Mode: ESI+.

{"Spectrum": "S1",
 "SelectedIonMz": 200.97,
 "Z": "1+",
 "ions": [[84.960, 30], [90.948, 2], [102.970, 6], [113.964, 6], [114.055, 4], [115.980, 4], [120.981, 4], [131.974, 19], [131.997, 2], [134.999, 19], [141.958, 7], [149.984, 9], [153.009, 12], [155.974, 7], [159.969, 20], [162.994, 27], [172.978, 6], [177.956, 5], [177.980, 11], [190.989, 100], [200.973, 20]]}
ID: Likely iron adduct ion: FeC3H8NO4Na+. This scan alone may not settle the call. Estimated probability 0.92. RT 34 s.

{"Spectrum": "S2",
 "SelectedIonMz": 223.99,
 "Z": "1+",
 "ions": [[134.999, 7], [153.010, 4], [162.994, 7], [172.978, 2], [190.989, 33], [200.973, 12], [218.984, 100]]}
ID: Likely metal adduct ion. Estimated probability 0.58. RT 34 s.

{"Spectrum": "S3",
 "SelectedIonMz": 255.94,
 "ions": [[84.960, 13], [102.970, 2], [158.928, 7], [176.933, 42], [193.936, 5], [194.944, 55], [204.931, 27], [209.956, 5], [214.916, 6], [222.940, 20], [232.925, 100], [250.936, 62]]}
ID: Likely inorganic or metal-containing ion. Estimated probability 0.80. RT 34 s.

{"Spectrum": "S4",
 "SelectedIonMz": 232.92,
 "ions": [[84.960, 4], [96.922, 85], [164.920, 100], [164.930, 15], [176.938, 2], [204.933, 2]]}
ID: Likely inorganic or metal-containing ion. Estimated probability 0.80. RT 35 s.

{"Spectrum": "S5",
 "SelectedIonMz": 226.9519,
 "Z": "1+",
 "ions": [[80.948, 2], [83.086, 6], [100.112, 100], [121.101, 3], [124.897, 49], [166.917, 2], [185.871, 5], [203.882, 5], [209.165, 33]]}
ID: Likely salt cluster ion: C3H3O6Na4+. This scan alone may not settle the call. Estimated probability 0.95. RT 36 s.

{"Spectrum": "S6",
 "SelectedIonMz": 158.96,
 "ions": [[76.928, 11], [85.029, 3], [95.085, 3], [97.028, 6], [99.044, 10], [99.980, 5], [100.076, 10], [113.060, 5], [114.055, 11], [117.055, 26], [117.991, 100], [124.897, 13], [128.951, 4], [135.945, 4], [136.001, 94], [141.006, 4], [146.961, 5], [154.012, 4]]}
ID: Likely inorganic or metal-containing ion. This scan alone may not settle the call. Estimated probability 0.78. RT 37 s.

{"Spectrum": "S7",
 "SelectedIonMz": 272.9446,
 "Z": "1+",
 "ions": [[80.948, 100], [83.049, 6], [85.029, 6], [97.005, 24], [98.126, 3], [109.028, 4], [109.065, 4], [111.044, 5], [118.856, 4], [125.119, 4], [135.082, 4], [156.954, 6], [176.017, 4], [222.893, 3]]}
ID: No annotation. RT 37 s.

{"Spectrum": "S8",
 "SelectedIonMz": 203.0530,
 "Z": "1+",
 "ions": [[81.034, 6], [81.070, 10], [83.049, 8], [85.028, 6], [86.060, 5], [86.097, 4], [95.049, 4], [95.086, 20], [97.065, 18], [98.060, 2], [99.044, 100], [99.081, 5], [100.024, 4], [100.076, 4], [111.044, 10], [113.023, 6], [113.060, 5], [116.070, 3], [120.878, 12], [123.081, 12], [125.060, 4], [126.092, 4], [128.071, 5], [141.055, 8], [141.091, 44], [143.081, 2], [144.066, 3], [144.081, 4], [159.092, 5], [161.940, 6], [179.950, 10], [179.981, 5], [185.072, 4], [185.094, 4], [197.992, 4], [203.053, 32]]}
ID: Small ions: 85.028 C4H5O2+. RT 38 s.

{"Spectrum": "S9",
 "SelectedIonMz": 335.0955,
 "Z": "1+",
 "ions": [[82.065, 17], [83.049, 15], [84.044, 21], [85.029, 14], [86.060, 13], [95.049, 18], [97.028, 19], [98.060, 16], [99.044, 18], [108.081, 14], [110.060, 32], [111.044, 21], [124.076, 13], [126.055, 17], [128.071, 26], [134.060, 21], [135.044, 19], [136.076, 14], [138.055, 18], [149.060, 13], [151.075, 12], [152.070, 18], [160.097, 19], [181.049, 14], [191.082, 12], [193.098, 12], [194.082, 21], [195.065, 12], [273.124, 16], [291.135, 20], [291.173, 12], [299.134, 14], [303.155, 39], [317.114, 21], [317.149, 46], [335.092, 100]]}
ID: Small ions: 160.097 C7H14NO3+, 138.055 C7H8NO2+, 128.071 C6H10NO2+, 126.055 C6H8NO2+, 124.076 C7H10NO+, 111.044 C6H7O2+, 110.060 C6H8NO+, 108.081 C7H10N+, 99.044 C5H7O2+, 98.060 C5H8NO+, 97.028 C5H5O2+, 95.049 C6H7O+, 86.060 C4H8NO+, 85.029 C4H5O2+, 84.044 C4H6NO+, 83.049 C5H7O+, 82.065 C5H8N+. Commonly read as 84.044 (glutamate or glutamine fragment), though other structures fit. RT 38 s.

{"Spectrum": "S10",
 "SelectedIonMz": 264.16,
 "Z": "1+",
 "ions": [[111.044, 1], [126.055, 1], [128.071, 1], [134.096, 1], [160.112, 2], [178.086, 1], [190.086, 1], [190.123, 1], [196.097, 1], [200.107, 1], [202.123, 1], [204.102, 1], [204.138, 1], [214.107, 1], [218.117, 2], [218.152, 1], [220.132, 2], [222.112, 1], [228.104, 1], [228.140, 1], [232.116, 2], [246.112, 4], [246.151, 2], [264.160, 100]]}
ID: Small ions: 160.112 C11H14N+, 134.096 C9H12N+, 128.071 C6H10NO2+, 126.055 C6H8NO2+, 111.044 C6H7O2+. RT 39 s.

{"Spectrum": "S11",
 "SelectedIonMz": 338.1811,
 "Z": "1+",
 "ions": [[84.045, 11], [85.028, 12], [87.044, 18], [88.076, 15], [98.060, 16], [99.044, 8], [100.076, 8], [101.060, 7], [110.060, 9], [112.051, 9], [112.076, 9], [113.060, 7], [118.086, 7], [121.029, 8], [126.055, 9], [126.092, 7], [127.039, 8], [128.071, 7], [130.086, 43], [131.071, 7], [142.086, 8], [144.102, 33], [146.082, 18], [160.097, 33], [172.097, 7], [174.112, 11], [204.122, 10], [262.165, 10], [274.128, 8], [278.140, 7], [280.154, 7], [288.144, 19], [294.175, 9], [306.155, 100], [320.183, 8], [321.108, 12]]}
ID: Small ions: 172.097 C8H14NO3+, 160.097 C7H14NO3+, 146.082 C6H12NO3+, 144.102 C7H14NO2+, 142.086 C7H12NO2+, 131.071 C6H11O3+, 130.086 C6H12NO2+, 128.071 C6H10NO2+, 127.039 C6H7O3+, 126.092 C7H12NO+, 126.055 C6H8NO2+, 118.086 C5H12NO2+, 113.060 C6H9O2+, 112.076 C6H10NO+, 112.051 C4H6N3O+, 110.060 C6H8NO+, 101.060 C5H9O2+, 100.076 C5H10NO+, 99.044 C5H7O2+, 98.060 C5H8NO+, 88.076 C4H10NO+, 87.044 C4H7O2+, 85.028 C4H5O2+, 84.045 C4H6NO+. RT 40 s.

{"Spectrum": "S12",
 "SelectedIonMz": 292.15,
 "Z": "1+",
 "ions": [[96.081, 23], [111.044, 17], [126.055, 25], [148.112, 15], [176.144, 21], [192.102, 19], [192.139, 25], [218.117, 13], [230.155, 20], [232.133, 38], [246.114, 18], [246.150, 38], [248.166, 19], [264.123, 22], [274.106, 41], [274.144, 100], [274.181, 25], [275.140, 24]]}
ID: Small ions: 148.112 C10H14N+, 126.055 C6H8NO2+, 111.044 C6H7O2+, 96.081 C6H10N+. RT 41 s.

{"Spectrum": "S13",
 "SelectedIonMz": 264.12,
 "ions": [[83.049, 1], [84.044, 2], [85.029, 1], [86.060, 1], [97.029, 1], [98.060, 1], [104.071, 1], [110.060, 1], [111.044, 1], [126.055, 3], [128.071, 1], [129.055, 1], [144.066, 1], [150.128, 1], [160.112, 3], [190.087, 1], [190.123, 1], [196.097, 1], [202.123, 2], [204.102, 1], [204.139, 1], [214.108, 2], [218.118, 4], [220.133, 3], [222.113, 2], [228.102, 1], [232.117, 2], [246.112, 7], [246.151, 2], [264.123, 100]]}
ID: Small ions: 150.128 C10H16N+, 144.066 C6H10NO3+, 129.055 C6H9O3+, 128.071 C6H10NO2+, 126.055 C6H8NO2+, 111.044 C6H7O2+, 110.060 C6H8NO+, 104.071 C4H10NO2+, 98.060 C5H8NO+, 97.029 C5H5O2+, 86.060 C4H8NO+, 85.029 C4H5O2+, 84.044 C4H6NO+, 83.049 C5H7O+. Commonly read as 84.044 (glutamate or glutamine fragment), though other structures fit. RT 41 s.

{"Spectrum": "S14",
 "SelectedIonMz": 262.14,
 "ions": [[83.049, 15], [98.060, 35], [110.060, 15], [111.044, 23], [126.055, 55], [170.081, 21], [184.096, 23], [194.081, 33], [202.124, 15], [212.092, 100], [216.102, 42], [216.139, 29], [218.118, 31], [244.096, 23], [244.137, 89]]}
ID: Small ions: 126.055 C6H8NO2+, 111.044 C6H7O2+, 110.060 C6H8NO+, 98.060 C5H8NO+, 83.049 C5H7O+. RT 42 s.

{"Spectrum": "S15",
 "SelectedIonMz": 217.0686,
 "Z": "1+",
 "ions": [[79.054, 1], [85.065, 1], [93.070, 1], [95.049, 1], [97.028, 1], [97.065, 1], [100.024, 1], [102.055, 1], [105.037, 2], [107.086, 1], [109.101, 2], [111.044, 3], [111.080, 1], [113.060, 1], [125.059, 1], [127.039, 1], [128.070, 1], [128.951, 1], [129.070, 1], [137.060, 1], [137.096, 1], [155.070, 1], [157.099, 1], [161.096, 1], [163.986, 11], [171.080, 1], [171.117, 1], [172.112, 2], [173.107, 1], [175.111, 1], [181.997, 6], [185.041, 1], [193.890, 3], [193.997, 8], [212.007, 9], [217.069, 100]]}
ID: Small ions: 129.070 C10H9+, 97.028 C5H5O2+, 93.070 C7H9+, 85.065 C5H9O+, 79.054 C6H7+. RT 43 s.

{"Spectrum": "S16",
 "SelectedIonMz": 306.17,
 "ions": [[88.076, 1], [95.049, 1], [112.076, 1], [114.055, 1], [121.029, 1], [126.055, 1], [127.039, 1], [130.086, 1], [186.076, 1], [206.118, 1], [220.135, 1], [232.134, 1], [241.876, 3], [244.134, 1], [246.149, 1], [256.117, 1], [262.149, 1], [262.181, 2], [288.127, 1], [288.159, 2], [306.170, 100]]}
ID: Small ions: 130.086 C6H12NO2+, 126.055 C6H8NO2+, 114.055 C5H8NO2+, 112.076 C6H10NO+, 88.076 C4H10NO+. RT 43 s.

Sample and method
Source given for the study: environmental samples
MS platform: Q Exactive
Material: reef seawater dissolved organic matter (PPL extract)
Extract: solid-phase extraction (PPL)
Setting: coral reef, Moorea
Project: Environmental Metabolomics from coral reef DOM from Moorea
